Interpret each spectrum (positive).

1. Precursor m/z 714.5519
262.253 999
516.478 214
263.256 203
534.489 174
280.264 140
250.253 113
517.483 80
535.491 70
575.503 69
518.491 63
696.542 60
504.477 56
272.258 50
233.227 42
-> A weak lead: HexCer 34:2;O3, C40H75NO9, [M+H]+. Observed at 597 s.
Assigned peaks: 233.227: C17H29+; 250.253: C17H32N+; 262.253: C18H32N+; 272.258: C16H34NO2+; 280.264: C18H34NO+; 504.477: C33H62NO2+; 516.478: C34H62NO2+; 534.489: C34H64NO3+; 575.503: C37H67O4+; 696.542: C40H74NO8+ (loss of H2O)

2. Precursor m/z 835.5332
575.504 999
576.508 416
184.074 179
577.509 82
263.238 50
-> A weak lead: PI 34:2, C43H79O13P, [M+H]+. Observed at 600 s.
Assigned peaks: 184.074: C9H12O4+•; 575.504: C37H67O4+

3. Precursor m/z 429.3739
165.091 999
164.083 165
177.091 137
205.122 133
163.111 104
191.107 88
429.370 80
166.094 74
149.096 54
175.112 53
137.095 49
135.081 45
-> Ion C29H49O2+, likely [M+H]+ of C29H48O2; structure open. Class: Prenol lipids. Observed at 605 s.
Assigned peaks: 135.081: C9H11O+; 149.096: C10H13O+; 163.111: C11H15O+; 164.083: C10H12O2+•; 165.091: C10H13O2+; 175.112: C12H15O+; 177.091: C11H13O2+; 191.107: C12H15O2+; 205.122: C13H17O2+; 429.370: precursor
Possible structures for C29H48O2 [M+H]+ (probability): C=C(C)CCCC(C)CCCC(C)CCCC1(C)CCc2c(C)c(O)c(C)c(C)c2O1 0.30; C=C(C)C(CCC(C)CCCC(C)C)CCC1(C)CCc2c(C)c(O)c(C)c(C)c2O1 0.03; not listed 0.67

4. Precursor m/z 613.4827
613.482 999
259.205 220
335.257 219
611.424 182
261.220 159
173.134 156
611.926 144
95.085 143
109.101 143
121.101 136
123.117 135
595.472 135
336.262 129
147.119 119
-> The ion is C39H65O5+. Observed at 610 s.

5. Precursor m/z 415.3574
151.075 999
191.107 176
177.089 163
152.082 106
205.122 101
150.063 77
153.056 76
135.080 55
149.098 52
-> Ion formula probably C28H47O2+. Class: Prenol lipids. Observed at 622 s.
Assigned peaks: 135.080: C9H11O+; 151.075: C9H11O2+; 191.107: C12H15O2+; 205.122: C13H17O2+
Possible structures for C28H46O2 [M+H]+ (probability): CC(C)=CCCC(C)CCCC(C)CCCC1(C)CCc2cc(O)c(C)c(C)c2O1 0.28; CC(C)=CCCC(C)CCCC(C)CCCC1(C)CCc2c(C)c(O)cc(C)c2O1 0.13; not listed 0.59

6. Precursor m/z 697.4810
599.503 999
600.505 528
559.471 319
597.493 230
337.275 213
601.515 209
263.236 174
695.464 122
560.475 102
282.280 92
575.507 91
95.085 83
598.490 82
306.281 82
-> Ion C39H70O8P+, likely [M+H]+ of C39H69O8P; structure open. Class: Glycerophospholipids. Observed at 622 s.
Assigned peaks: 95.085: C7H11+; 337.275: C21H37O3+; 559.471: C36H63O4+; 599.503: C39H67O4+ (loss of H3PO4)

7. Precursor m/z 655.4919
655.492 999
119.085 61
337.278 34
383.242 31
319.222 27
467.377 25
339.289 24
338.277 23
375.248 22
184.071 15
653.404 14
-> Ion formula probably C39H68NaO6+. A better scan would help confirm this. Observed at 625 s.

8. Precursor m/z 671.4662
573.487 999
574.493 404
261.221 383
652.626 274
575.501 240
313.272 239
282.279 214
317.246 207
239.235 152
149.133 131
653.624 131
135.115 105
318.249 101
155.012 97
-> Ion C37H68O8P+, likely [M+H]+ of C37H67O8P; structure open. Observed at 625 s.

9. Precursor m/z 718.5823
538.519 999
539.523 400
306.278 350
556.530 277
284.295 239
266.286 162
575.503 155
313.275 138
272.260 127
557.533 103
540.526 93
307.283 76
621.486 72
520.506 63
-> A weak lead: HexCer 34:0;O3, C40H79NO9, [M+H]+. Observed at 630 s.
Assigned peaks: 284.295: C18H38NO+; 306.278: C20H36NO+; 313.275: C19H37O3+; 538.519: C34H68NO3+; 556.530: C34H70NO4+; 575.503: C37H67O4+

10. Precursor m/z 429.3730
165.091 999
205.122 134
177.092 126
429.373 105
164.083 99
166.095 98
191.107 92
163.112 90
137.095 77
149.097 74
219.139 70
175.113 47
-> Ion C29H49O2+, likely [M+H]+ of C29H48O2; structure open. Class: Prenol lipids. Observed at 631 s.
Assigned peaks: 149.097: C10H13O+; 163.112: C11H15O+; 165.091: C10H13O2+; 175.113: C12H15O+; 177.092: C11H13O2+; 191.107: C12H15O2+; 205.122: C13H17O2+; 429.373: precursor
Possible structures for C29H48O2 [M+H]+ (probability): C=C(C)CCCC(C)CCCC(C)CCCC1(C)CCc2c(C)c(O)c(C)c(C)c2O1 0.30; C=C(C)C(CCC(C)CCCC(C)C)CCC1(C)CCc2c(C)c(O)c(C)c(C)c2O1 0.03; not listed 0.67

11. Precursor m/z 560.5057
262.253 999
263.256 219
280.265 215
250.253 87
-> A weak lead: Cer 36:4;O2, C36H65NO3, [M+H]+. Observed at 637 s.
Assigned peaks: 250.253: C17H32N+; 262.253: C18H32N+; 280.265: C18H34NO+

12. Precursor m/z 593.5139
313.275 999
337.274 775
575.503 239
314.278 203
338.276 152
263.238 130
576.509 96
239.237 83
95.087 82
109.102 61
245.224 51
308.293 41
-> Ion formula probably C37H69O5+. Observed at 638 s.
Assigned peaks: 109.102: C8H13+; 239.237: C16H31O+; 313.275: C19H37O3+; 337.274: C21H37O3+; 575.503: C37H67O4+ (loss of H2O)

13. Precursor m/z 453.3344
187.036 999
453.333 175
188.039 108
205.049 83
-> Ion formula probably C28H46NaO3+. Observed at 640 s.
Assigned peaks: 187.036: C9H8NaO3+; 453.333: precursor
Possible structures for C28H46O3 [M+Na]+ (probability): Cc1c(O)cc2c(c1C=O)OC(C)(CCCC(C)CCCC(C)CCCC(C)C)CC2 0.11; Cc1cc(O)c(C=O)c2c1OC(C)(CCCC(C)CCCC(C)CCCC(C)C)CC2 0.10; CC(=O)c1c(O)ccc2c1OC(C)(CCCC(C)CCCC(C)CCCC(C)C)CC2 0.06; CC(=O)c1cc2c(cc1O)OC(C)(CCCC(C)CCCC(C)CCCC(C)C)CC2 0.04; not listed 0.69

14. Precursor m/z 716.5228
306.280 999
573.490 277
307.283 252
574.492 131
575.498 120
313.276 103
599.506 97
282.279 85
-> Ion C39H75NO8P+, likely [M+H]+ of C39H74NO8P; structure open. Class: Glycerophospholipids. Observed at 643 s.
Assigned peaks: 282.279: C18H36NO+; 306.280: C20H36NO+; 313.276: C22H35N+•; 573.490: C37H65O4+
Possible structures for C39H74NO8P [M+H]+ (probability): LNAPE 16:0/N-18:2, CCCCCC=CCC=CCCCCCCCC(=O)NCCOP(=O)(O)OCC(O)COC(=O)CCCCCCCCCCCCCCC 0.30; not listed 0.70

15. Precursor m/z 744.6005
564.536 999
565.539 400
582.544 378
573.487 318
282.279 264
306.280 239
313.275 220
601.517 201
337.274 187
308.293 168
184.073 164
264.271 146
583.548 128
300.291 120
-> Likely the lipid HexCer 36:1;O3 (C42H81NO9, [M+H]+). Observed at 644 s.
Assigned peaks: 184.073: C9H12O4+•; 282.279: C18H36NO+; 300.291: C18H38NO2+; 306.280: C20H36NO+; 313.275: C22H35N+•; 337.274: C21H37O3+; 564.536: C36H70NO3+; 582.544: C36H72NO4+; 601.517: C39H69O4+

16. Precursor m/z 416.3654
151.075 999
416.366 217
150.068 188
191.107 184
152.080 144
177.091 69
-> Formula candidates: C24H51NO2P+ (score 0.14, explains 82%). Observed at 651 s.

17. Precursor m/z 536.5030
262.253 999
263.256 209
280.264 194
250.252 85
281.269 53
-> A weak lead: Cer 34:2;O2, C34H65NO3, [M+H]+. Observed at 657 s.
Assigned peaks: 262.253: C18H32N+; 280.264: C18H34NO+

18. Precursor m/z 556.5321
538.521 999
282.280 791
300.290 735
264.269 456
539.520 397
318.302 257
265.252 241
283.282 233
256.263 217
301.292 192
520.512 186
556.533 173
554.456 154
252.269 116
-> Likely the lipid Cer 34:0;O3 (C34H69NO4, [M+H]+). Observed at 658 s.
Assigned peaks: 252.269: C17H34N+; 256.263: C16H34NO+; 264.269: C18H34N+; 265.252: C18H33O+; 282.280: C18H36NO+; 300.290: C18H38NO2+; 538.521: C34H68NO3+ (loss of H2O); 556.533: precursor

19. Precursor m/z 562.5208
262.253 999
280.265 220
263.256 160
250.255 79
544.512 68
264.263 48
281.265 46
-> A weak lead: Cer 36:3;O2, C36H67NO3, [M+H]+. A better scan would help confirm this. Observed at 661 s.
Assigned peaks: 262.253: C18H32N+; 280.265: C18H34NO+

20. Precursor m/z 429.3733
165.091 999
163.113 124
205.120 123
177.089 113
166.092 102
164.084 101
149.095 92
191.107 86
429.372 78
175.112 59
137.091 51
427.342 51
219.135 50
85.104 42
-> The ion is C29H49O2+. Class: Prenol lipids. A better scan would help confirm this. Observed at 664 s.
Assigned peaks: 164.084: C10H12O2+•; 165.091: C10H13O2+; 175.112: C12H15O+; 191.107: C12H15O2+; 429.372: precursor
Possible structures for C29H48O2 [M+H]+ (probability): C=C(C)CCCC(C)CCCC(C)CCCC1(C)CCc2c(C)c(O)c(C)c(C)c2O1 0.30; C=C(C)C(CCC(C)CCCC(C)C)CCC1(C)CCc2c(C)c(O)c(C)c(C)c2O1 0.03; not listed 0.67

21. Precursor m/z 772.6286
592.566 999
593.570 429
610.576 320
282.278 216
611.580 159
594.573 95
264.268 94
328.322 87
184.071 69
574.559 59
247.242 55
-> Ion C44H86NO9+, likely [M+H]+ of C44H85NO9; structure open. Class: Sphingolipids. Observed at 674 s.
Assigned peaks: 247.242: C18H31+; 264.268: C18H34N+; 328.322: C20H42NO2+; 592.566: C38H74NO3+; 610.576: C38H76NO4+

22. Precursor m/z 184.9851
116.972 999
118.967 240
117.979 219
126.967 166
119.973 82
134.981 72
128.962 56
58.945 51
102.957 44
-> Reads as inorganic or metal-containing ion. Observed at 679 s.

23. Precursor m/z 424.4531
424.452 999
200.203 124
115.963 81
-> Ion formula probably C28H58NO+. A better scan would help confirm this. Observed at 685 s.

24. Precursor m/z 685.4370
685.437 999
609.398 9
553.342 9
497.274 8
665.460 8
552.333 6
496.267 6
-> Ion formula probably C42H63NaO4P+. Another ion of the same compound would help confirm this. Observed at 706 s.

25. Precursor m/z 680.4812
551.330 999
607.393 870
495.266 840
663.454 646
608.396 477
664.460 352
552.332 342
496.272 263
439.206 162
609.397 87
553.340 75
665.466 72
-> [M+NH4]+ of C42H63O4P, probably Tris(2,4-di-tert-butylphenyl)phosphate, CC(C)(C)c1ccc(OP(=O)(Oc2ccc(C(C)(C)C)cc2C(C)(C)C)Oc2ccc(C(C)(C)C)cc2C(C)(C)C)c(C(C)(C)C)c1. Class: Organic phosphoric acids and derivatives. Observed at 707 s.
Assigned peaks: 495.266: C30H40O4P+; 551.330: C34H48O4P+; 607.393: C38H56O4P+ (loss of C4H11N); 663.454: C42H64O4P+ (loss of NH3); 664.460: C42H65O4P+•
Possible structures for C42H63O4P [M+NH4]+ (probability): Tris(2,4-di-tert-butylphenyl)phosphate, CC(C)(C)c1ccc(OP(=O)(Oc2ccc(C(C)(C)C)cc2C(C)(C)C)Oc2ccc(C(C)(C)C)cc2C(C)(C)C)c(C(C)(C)C)c1 0.80; not listed 0.20

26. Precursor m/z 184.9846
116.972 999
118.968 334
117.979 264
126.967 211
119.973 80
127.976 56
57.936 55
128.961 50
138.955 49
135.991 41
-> Reads as inorganic or metal-containing ion. Observed at 711 s.

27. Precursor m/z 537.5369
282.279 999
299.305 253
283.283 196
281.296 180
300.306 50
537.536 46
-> Tentatively N-[2-(hexadecanoylamino)ethyl]hexadecanamide, CCCCCCCCCCCCCCCC(=O)NCCNC(=O)CCCCCCCCCCCCCCC or a related isomer (C34H68N2O2, [M+H]+). Class: Fatty Acyls. Observed at 718 s.
Assigned peaks: 281.296: C18H37N2+; 282.279: C18H36NO+; 299.305: C18H39N2O+; 537.536: precursor
Possible structures for C34H68N2O2 [M+H]+ (probability): N-[2-(hexadecanoylamino)ethyl]hexadecanamide, CCCCCCCCCCCCCCCC(=O)NCCNC(=O)CCCCCCCCCCCCCCC 0.68; not listed 0.32

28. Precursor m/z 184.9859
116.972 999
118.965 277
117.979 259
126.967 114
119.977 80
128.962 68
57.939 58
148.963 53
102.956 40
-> Reads as inorganic or metal-containing ion. Observed at 744 s.

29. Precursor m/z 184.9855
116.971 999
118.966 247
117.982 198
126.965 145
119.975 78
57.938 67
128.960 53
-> Reads as inorganic or metal-containing ion. Observed at 775 s.

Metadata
Source given for the study: food metagenome
Instrument: maXis
Material: Grain_mixtures_zoo_foods_other_plant
Setting: solid material, frozen
Food category: food_source_complex
Extract: ethanol-water (19:1)
Method: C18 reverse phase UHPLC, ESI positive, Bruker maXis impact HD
Data set: GFOP - Food - Beverage - Data set 1
Accession: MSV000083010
